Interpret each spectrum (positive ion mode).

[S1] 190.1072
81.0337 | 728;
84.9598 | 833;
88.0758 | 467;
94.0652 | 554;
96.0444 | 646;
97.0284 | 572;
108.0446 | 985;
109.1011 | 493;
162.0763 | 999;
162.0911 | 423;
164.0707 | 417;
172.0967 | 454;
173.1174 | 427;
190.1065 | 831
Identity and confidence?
Losses from the precursor: H2O to 172.0967, C2H4 to 162.0763. Fragments with one fitting formula: 172.0967 C8H14NO3+, 162.0763 C6H12NO4+, 88.0758 C4H10NO+. RT = 83 s

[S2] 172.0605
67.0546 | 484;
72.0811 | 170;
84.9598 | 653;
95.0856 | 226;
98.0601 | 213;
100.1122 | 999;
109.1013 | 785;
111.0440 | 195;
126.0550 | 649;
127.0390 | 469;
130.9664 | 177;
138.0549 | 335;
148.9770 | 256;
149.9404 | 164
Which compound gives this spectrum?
The ion is C7H10NO4+. A better scan would help confirm this. Much of the strong signal is not assigned to this ion. RT = 78 s

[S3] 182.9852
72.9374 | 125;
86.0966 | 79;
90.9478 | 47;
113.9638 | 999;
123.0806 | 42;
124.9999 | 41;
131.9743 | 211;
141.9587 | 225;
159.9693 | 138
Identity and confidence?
Reads as inorganic or metal-containing ion. RT = 76 s

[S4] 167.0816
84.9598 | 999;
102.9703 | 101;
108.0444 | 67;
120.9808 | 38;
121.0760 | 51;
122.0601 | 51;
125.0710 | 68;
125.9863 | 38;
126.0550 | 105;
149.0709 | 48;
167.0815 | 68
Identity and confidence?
Ion C8H11N2O2+, likely [M+H]+ of C8H10N2O2; structure open. Much of the strong signal is not assigned to this ion. RT = 90 s

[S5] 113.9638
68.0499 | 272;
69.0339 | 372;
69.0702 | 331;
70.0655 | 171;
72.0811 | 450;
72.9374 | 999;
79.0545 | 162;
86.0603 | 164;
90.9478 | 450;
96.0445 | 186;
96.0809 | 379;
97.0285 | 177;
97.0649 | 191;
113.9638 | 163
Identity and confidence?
Likely iron adduct ion: FeC2H4NO+. A better scan would help confirm this. RT = 79 s

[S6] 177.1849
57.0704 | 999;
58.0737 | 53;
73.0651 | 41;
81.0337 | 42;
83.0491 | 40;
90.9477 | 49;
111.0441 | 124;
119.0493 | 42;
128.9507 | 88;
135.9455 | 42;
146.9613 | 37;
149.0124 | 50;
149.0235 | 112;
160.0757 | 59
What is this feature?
Tentative composition C10H25O2+. RT = 77 s.
Fragment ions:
  73.0651 C4H9O+
  57.0704 C4H9+
Ranked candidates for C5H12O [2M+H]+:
  Methyl tert-butyl ether, COC(C)(C)C (30%)
  other (70%)

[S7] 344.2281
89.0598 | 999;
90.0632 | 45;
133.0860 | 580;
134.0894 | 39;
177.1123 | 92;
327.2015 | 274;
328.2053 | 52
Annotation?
Tentatively heptaethylene glycol, OCCOCCOCCOCCOCCOCCOCCO (C14H30O8, [M+NH4]+). RT = 75 s.
Fragment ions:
  327.2015 C14H31O8+ (loss of NH3)
  177.1123 C8H17O4+
  133.0860 C6H13O3+
  89.0598 C4H9O2+
Ranked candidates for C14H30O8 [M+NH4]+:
  heptaethylene glycol, OCCOCCOCCOCCOCCOCCOCCO (61%)
  other (39%)

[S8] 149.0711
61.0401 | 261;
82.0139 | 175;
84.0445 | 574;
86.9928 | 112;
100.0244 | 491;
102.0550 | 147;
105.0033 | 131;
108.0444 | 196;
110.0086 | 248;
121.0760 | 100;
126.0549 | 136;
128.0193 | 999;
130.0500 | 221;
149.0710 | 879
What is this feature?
The ion is C8H9N2O+. A better scan would help confirm this. Much of the strong signal is not assigned to this ion. RT = 79 s

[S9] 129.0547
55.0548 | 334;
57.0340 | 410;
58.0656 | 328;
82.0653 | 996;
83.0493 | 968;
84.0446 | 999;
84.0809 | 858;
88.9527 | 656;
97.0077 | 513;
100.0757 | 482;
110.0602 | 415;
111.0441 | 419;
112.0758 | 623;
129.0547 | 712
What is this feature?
Losses from the precursor: H2O to 111.0441, CH2O2 to 83.0493, C2H2O3 to 55.0548. Fragments with one fitting formula: 111.0441 C6H7O2+, 84.0446 C4H6NO+, 83.0493 C5H7O+, 57.0340 C3H5O+. RT = 81 s

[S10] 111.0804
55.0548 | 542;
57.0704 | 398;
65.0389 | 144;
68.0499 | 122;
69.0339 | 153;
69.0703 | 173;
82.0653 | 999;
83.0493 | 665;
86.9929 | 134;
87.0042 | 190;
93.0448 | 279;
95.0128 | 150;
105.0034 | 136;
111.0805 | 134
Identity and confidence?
Ion C7H11O+, likely [M+H]+ of C7H10O; structure open. RT = 77 s.
Fragment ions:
  111.0805 C7H11O+ precursor
  83.0493 C5H7O+ (loss of C2H4)
  69.0703 C5H9+ (loss of C2H2O)
  69.0339 C4H5O+ (loss of C3H6)
  65.0389 C5H5+ (loss of C2H6O)
  57.0704 C4H9+ (loss of C3H2O)
  55.0548 C4H7+ (loss of C3H4O)

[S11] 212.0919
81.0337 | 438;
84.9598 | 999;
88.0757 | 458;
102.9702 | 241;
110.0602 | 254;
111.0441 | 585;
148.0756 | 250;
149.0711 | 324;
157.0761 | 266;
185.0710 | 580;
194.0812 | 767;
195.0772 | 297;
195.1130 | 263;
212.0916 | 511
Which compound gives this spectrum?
The ion is C10H14NO4+. RT = 86 s.
Fragment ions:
  212.0916 C10H14NO4+ precursor
  194.0812 C10H12NO3+ (loss of H2O)
  148.0756 C9H10NO+ (loss of CH2O2 + H2O)
  111.0441 C6H7O2+
  110.0602 C6H8NO+
  88.0757 C4H10NO+
  81.0337 C5H5O+

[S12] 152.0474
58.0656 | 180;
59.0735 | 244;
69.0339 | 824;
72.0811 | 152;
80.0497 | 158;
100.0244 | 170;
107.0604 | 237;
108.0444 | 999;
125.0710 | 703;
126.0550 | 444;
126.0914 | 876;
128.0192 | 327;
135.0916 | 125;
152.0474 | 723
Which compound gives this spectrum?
Tentative composition C6H11KNO+. Another ion of the same compound would help confirm this. Much of the strong signal is not assigned to this ion. RT = 75 s

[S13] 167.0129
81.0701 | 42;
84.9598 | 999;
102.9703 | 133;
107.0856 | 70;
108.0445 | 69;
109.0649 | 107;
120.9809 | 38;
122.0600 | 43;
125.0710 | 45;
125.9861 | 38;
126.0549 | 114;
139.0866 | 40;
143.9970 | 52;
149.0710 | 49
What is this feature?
Likely calcium adduct ion: CaC5H7N2O2+. RT = 76 s

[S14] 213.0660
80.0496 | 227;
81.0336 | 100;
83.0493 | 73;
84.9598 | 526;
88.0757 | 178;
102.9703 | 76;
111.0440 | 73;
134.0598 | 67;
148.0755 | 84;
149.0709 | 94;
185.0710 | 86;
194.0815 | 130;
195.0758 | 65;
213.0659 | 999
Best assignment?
The ion is C12H9N2O2+. A better scan would help confirm this. RT = 88 s

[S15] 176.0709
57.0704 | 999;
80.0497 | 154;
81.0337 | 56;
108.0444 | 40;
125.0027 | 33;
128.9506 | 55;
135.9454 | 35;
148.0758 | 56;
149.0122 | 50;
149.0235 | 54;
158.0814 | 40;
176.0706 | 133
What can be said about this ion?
Tentative composition C10H10NO2+. Possibly formed in the source. RT = 83 s

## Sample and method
Species: Homo sapiens
Acquired on: Q Exactive
This injection: material: human milk
Accession: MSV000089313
